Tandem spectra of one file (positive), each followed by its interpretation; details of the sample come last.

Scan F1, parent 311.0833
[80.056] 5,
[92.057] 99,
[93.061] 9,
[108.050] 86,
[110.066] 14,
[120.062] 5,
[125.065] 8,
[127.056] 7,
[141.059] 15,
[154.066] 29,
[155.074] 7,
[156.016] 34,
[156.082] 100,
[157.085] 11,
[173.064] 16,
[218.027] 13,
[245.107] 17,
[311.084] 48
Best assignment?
[M+H]+ of C12H14N4O4S, probably Sulfadimethoxine, COc1cc(NS(=O)(=O)c2ccc(N)cc2)nc(OC)n1. RT = 161 s

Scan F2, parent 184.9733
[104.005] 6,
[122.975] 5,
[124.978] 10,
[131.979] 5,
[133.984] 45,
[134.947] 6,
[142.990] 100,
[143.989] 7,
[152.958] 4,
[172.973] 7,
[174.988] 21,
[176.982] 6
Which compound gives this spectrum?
Likely inorganic or metal-containing ion. RT = 127 s

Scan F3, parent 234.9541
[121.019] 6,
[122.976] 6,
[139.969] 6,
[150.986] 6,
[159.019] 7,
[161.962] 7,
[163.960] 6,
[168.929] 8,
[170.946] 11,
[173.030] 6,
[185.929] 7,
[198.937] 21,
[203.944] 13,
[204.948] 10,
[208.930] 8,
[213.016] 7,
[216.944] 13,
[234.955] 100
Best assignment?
Precursor loses H2O to 216.944. RT = 131 s

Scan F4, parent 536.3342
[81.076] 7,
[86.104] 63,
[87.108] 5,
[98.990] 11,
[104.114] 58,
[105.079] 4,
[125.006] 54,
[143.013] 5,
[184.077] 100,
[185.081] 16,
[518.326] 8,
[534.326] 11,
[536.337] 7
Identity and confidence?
Ion formula probably C26H51NO8P+. This scan alone may not settle the call. Much of the strong signal is not assigned to this ion. RT = 182 s

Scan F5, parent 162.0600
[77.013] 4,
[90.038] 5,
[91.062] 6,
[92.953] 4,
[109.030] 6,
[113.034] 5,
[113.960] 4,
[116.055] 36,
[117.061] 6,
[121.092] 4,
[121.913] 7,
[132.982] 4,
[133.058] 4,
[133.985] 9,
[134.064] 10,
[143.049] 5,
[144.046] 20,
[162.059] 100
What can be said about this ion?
Precursor loses CH2O2 to 116.055. RT = 149 s

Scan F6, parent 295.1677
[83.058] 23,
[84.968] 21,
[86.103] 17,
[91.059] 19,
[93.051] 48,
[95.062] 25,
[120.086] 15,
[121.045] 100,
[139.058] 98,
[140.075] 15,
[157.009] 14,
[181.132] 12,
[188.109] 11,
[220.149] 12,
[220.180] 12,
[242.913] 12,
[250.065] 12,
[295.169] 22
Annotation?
Ion formula probably C15H23N2O4+. The call may need more than this one scan. Much of the strong signal is not assigned to this ion. RT = 154 s

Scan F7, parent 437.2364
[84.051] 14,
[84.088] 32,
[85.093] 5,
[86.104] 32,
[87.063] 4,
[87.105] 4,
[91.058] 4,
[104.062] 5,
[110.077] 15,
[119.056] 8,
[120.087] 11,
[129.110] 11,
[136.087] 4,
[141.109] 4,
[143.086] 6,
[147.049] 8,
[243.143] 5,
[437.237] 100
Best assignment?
No confident match or formula. RT = 147 s

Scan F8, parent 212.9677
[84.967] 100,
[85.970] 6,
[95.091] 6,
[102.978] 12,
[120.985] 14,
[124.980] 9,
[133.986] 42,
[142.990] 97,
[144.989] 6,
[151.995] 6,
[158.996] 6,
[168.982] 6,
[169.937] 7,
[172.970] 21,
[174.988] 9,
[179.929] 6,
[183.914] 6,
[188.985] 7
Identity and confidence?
Likely inorganic or metal-containing ion. This scan alone may not settle the call. RT = 132 s

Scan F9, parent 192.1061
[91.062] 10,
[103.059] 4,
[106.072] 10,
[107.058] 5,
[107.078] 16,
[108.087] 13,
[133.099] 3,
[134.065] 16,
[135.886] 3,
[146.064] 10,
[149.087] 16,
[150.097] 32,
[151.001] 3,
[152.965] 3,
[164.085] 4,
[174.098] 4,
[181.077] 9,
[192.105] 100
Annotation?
Precursor loses C2H2O to 150.097, C2H6O to 146.064. RT = 150 s

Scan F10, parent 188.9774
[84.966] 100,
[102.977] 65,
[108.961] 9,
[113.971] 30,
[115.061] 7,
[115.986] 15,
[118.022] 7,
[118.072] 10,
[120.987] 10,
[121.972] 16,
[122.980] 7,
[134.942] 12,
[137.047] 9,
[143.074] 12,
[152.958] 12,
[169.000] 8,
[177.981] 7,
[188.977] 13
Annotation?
Precursor loses 2 H2O to 152.958, C3H2O3 to 102.977. RT = 131 s

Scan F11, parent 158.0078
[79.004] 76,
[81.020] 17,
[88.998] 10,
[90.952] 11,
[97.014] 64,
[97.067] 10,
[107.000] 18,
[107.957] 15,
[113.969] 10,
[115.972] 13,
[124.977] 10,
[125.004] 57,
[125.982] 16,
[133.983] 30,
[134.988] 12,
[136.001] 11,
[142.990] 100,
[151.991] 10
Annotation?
Precursor loses CH4O to 125.982. RT = 136 s

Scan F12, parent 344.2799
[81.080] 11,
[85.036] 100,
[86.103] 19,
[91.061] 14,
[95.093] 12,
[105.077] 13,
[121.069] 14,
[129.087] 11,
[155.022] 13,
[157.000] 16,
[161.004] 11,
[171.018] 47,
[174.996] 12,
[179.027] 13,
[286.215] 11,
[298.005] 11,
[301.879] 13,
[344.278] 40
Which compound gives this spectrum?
Ion formula probably C19H38NO4+. This scan alone may not settle the call. Much of the strong signal is not assigned to this ion. RT = 185 s

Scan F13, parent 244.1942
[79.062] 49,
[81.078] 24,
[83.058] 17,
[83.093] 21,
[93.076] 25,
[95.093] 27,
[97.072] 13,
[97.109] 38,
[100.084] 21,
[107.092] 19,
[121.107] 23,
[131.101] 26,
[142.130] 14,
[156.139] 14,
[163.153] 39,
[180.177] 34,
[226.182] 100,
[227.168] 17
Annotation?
Precursor loses NH3 to 227.168. RT = 171 s

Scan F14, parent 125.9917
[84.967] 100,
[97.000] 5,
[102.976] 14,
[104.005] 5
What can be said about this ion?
Likely inorganic or metal-containing ion. RT = 137 s

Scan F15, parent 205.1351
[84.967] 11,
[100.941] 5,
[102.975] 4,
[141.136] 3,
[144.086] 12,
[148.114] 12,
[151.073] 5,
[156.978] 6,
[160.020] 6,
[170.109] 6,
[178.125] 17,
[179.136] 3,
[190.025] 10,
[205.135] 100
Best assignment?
Precursor loses HCN to 178.125. RT = 163 s

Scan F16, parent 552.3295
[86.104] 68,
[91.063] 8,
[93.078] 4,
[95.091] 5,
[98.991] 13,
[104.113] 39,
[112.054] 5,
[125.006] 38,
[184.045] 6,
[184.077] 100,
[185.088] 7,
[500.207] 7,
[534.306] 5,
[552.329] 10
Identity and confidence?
Ion formula probably C26H51NO9P+. Much of the strong signal is not assigned to this ion. RT = 174 s

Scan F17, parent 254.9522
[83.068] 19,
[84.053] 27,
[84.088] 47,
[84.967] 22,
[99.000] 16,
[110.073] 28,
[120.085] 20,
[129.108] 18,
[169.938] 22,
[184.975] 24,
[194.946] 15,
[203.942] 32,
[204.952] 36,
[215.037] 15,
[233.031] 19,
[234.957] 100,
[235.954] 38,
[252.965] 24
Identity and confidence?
Likely inorganic or metal-containing ion. This scan alone may not settle the call. RT = 138 s

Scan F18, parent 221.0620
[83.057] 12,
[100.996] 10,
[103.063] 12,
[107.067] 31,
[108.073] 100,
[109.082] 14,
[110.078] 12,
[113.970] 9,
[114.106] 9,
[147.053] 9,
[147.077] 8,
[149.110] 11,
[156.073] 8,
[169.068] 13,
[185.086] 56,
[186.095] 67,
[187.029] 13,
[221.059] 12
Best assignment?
Ion formula probably C9H15Cl2N2+. This scan alone may not settle the call. Much of the strong signal is not assigned to this ion. RT = 138 s

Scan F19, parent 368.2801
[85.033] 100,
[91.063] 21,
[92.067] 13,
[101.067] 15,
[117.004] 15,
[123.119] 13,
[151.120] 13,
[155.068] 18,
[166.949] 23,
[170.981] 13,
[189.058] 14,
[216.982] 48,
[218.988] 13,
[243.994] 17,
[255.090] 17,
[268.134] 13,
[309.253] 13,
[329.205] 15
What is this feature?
Ion formula probably C21H38NO4+. Much of the strong signal is not assigned to this ion. RT = 185 s

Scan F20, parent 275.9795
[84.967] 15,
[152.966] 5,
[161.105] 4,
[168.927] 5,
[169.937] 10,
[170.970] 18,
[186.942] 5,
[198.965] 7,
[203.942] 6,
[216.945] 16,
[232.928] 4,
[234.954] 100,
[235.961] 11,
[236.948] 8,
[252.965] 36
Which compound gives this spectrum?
Likely inorganic or metal-containing ion. This scan alone may not settle the call. RT = 133 s

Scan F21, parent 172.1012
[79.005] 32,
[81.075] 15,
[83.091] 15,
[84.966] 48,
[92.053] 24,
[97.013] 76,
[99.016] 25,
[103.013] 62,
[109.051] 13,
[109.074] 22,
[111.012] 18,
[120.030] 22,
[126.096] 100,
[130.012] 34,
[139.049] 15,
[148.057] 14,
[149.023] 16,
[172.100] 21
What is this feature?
Precursor loses CH2O2 to 126.096. RT = 145 s

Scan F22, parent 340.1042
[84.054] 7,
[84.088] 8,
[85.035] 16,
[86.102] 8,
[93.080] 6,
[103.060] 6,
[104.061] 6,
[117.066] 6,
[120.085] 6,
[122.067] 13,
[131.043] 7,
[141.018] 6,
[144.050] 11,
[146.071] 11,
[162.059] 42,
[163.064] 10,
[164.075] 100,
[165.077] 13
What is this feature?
Ion formula probably C15H18NO8+. RT = 147 s

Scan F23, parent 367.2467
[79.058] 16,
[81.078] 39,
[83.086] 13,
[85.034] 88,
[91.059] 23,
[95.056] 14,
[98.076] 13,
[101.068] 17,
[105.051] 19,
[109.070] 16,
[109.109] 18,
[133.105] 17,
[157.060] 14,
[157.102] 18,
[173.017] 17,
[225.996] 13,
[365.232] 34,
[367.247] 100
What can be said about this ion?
Not annotated. RT = 188 s

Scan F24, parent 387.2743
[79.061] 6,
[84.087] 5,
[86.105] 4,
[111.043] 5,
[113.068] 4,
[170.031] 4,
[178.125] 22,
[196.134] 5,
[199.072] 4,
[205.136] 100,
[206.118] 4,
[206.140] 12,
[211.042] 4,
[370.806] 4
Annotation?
Composition C20H36N4NaO2+; not identified further. This scan alone may not settle the call. RT = 164 s.
Peaks:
111.043 C4H8NaO2+
196.134 C11H18NO2+
205.136 C12H17N2O+
206.118 C12H16NO2+

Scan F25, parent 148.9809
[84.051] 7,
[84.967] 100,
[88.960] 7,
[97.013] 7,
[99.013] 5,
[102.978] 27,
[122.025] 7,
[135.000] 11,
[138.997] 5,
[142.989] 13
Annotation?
Likely inorganic or metal-containing ion. This scan alone may not settle the call. RT = 128 s

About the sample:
Sample origin: Mus musculus
Mass spectrometer: impact
Time: 8 weeks post-infection
Extract: aqueous (50% methanol)
Material: ear tissue, lesion-adjacent edge or matched edge
Treatment: Leishmania major infection
Title: Leishmania major ear infection Apr 2017
